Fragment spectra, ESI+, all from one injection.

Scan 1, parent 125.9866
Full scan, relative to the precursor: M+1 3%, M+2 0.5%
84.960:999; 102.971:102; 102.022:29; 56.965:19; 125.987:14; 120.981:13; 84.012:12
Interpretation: Likely calcium adduct ion: CaC3H4NO2+. Retention time: 43 s. Collision energy 30.

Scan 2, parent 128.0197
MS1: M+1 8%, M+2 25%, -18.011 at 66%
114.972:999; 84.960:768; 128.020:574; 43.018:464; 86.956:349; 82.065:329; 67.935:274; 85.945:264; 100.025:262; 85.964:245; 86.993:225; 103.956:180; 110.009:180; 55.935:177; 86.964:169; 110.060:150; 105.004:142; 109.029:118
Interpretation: Likely inorganic or metal-containing ion. Retention time: 43 s. Collision energy 30.

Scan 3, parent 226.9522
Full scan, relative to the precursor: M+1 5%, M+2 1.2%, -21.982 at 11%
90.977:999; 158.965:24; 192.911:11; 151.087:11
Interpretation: Likely inorganic or metal-containing ion. Retention time: 44 s. Collision energy 30.

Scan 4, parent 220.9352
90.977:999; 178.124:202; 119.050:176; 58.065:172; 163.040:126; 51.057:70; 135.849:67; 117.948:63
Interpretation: Likely inorganic or metal-containing ion. A better scan would help confirm this. Retention time: 44 s. Collision energy 30.

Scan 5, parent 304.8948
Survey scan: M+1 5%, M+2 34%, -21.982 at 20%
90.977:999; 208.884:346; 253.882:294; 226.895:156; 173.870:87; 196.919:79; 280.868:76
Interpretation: Likely inorganic or metal-containing ion. Retention time: 44 s. Collision energy 30.

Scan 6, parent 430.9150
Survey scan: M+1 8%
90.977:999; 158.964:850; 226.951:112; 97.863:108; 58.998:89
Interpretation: Likely salt cluster ion: C6H6O12Na7+. Retention time: 44 s. Collision energy 30.

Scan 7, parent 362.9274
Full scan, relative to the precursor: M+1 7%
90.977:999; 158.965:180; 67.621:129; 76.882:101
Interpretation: Likely salt cluster ion: C5H5O10Na6+. A better scan would help confirm this. Retention time: 44 s. Collision energy 30.

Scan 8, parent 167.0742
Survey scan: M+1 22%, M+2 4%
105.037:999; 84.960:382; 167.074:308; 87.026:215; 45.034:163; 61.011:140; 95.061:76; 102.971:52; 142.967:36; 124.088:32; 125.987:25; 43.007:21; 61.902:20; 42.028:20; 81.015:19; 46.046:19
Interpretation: Small ions: 45.034 C2H5O+. Formula: undetermined. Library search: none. Retention time: 45 s. Collision energy 30.

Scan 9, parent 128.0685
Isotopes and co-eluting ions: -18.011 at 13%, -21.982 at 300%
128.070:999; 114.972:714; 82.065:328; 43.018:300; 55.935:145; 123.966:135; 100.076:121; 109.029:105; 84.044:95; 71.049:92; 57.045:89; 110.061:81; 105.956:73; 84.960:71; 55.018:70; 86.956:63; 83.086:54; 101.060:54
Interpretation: Small ions: 84.044 C4H6NO+, 57.045 C2H5N2+. Formula: undetermined. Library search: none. Retention time: 45 s. Collision energy 30.

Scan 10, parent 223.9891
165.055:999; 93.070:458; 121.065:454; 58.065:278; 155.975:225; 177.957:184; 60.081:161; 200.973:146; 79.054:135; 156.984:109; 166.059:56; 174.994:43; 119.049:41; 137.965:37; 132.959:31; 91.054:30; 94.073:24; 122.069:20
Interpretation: Likely inorganic or metal-containing ion. A better scan would help confirm this. The spectrum may be mixed. Retention time: 46 s. Collision energy 30.

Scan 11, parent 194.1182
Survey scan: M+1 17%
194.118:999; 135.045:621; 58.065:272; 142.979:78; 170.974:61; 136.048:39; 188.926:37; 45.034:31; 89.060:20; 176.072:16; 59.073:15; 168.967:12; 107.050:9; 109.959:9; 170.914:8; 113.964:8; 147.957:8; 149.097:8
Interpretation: Losses from the precursor: C3H9N to 135.045. Peaks explained: 135.045 C8H7O2+, 58.065 C3H8N+, 45.034 C2H5O+. Tentatively (4-carboxyphenyl)methyl-trimethylazanium, C[N+](C)(C)Cc1ccc(C(=O)O)cc1 (C11H16NO2, [M]+). Retention time: 46 s. Collision energy 30.
Candidates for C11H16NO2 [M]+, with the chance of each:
- (4-carboxyphenyl)methyl-trimethylazanium, C[N+](C)(C)Cc1ccc(C(=O)O)cc1 (0.55)
- (3-carboxyphenyl)methyl-trimethylazanium, C[N+](C)(C)Cc1cccc(C(=O)O)c1 (0.06)
- none of these (0.39)

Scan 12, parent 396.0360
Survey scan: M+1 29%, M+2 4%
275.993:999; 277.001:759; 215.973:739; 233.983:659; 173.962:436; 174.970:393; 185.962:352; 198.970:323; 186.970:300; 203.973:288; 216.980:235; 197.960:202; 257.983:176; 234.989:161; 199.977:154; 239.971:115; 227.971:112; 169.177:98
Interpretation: Likely inorganic or metal-containing ion. Retention time: 47 s. Collision energy 30.

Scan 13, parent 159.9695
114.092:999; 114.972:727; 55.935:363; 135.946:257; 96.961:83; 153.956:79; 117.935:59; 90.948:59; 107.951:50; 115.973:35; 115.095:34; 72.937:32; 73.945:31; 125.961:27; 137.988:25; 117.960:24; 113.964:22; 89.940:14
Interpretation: Likely inorganic or metal-containing ion. The spectrum may be mixed. Retention time: 48 s. Collision energy 30.

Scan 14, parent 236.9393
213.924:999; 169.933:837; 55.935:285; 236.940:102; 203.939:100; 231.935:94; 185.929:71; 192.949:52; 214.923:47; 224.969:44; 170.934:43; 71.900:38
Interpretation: Likely iron adduct ion: FeC4H7NO5S+. Retention time: 48 s. Collision energy 30.

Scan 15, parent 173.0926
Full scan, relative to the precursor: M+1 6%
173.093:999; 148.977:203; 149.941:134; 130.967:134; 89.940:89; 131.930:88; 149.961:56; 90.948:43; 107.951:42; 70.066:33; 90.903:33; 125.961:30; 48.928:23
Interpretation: Ion formula probably C7H13N2O3+. The call may need more than this one scan. Retention time: 48 s. Collision energy 30.

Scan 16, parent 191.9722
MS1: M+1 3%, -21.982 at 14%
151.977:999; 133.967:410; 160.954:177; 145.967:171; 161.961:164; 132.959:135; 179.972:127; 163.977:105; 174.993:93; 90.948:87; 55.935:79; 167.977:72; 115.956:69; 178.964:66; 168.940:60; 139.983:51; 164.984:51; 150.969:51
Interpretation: Likely inorganic or metal-containing ion. Retention time: 50 s. Collision energy 30.

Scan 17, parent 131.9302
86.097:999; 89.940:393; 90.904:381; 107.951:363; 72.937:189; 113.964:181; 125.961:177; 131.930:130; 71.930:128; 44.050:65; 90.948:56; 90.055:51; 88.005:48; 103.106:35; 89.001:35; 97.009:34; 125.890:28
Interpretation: Likely inorganic or metal-containing ion. A better scan would help confirm this. The spectrum may be mixed. Retention time: 50 s. Collision energy 30.

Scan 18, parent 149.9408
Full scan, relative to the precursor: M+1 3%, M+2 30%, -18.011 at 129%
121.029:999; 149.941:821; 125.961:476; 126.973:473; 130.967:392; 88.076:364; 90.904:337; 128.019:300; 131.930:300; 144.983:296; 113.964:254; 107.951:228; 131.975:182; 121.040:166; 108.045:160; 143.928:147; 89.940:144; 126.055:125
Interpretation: Losses from the precursor: H2O to 131.930, HCl to 113.964. Formula: undetermined. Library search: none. Retention time: 50 s. Collision energy 30.

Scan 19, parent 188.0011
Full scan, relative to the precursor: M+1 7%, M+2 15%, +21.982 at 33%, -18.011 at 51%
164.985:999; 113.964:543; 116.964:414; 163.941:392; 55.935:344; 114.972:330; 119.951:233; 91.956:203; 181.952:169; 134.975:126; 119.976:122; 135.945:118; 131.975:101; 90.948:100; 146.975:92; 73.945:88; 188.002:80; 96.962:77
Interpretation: Likely inorganic or metal-containing ion. Retention time: 50 s. Collision energy 30.

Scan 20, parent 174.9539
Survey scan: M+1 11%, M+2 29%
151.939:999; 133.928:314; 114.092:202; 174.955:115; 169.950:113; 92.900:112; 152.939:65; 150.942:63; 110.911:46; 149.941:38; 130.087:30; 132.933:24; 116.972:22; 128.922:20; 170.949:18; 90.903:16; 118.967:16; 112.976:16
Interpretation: Likely inorganic or metal-containing ion. Retention time: 50 s. Collision energy 30.

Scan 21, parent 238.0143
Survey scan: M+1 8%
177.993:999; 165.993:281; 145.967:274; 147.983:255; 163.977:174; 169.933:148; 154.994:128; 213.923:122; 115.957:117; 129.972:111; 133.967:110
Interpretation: Likely inorganic or metal-containing ion. Retention time: 51 s. Collision energy 30.

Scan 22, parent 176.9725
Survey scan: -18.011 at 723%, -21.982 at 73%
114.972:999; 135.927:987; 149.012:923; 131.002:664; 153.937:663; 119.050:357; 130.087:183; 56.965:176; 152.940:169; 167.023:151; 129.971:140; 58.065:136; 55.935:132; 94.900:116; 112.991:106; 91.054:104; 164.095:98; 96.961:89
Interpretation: Likely inorganic or metal-containing ion. Retention time: 51 s. Collision energy 30.

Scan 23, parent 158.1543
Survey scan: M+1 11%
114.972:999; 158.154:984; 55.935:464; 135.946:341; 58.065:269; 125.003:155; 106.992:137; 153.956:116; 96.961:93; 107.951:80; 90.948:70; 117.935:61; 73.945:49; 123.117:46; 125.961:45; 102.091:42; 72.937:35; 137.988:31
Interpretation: Likely formula C9H19NO ([M+H]+, ion C9H20NO+). Some main peaks are unassigned, so the spectrum may be mixed. Retention time: 52 s. Collision energy 30.

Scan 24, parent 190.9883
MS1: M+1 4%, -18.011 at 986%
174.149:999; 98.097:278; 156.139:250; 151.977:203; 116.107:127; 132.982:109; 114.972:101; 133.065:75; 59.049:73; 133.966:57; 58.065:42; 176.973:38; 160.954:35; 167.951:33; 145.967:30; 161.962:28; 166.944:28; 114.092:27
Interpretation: Likely inorganic or metal-containing ion. A better scan would help confirm this. Retention time: 53 s. Collision energy 30.

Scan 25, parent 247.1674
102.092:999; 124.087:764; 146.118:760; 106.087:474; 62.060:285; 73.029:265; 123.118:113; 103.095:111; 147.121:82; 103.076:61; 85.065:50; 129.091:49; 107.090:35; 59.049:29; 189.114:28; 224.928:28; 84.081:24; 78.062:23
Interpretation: Possibly a dimer of the ion at 124.087. Small ions: 146.118 C7H16NO2+, 124.087 C6H10N3+, 123.118 C9H15+, 106.087 C4H12NO2+, 103.076 C5H11O2+, 102.092 C5H12NO+, 85.065 C5H9O+, 73.029 C3H5O2+. Formula: undetermined. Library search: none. The spectrum may be mixed. Retention time: 53 s. Collision energy 30.

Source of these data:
Organism or sample type: Acinetobacter johnsonii
Acquired on: Thermo Orbitrap Exploris 120
Treatment: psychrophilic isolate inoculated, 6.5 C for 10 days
Group: psychrophile
Strain: isolate F22
Method: positive ion mode
Material: sterilized milk culture
Sample: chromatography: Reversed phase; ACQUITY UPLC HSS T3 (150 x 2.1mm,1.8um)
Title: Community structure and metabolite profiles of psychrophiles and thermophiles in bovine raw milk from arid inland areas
